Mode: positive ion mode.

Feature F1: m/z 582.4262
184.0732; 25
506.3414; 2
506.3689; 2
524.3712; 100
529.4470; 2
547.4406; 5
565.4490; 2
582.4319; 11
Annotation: Candidate ion formulas, none certain: C35H56N3O4+ 0.10. Retention 2.2 min.

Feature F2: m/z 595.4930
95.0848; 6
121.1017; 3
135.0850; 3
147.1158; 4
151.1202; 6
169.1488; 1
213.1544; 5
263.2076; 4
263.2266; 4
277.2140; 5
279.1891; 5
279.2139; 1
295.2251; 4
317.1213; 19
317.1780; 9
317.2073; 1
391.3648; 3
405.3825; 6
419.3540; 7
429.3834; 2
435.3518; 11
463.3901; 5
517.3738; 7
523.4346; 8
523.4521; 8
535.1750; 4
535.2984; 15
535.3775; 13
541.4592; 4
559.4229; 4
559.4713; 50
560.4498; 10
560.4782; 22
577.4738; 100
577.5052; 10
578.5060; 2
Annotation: Best ion formula, uncertain: C36H67O6+. Retention 2.2 min.

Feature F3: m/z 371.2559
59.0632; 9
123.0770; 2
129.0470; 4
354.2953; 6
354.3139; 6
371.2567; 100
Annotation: Best ion formula, uncertain: C19H40KO4+. This ion alone may not settle the call. Retention 2.2 min.

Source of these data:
Run type: pooled QC
Method: positive mode QTOF
Project: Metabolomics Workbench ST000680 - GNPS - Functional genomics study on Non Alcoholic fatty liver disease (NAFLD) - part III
Tags: Metabolomics Workbench, ST000680, MS analysis
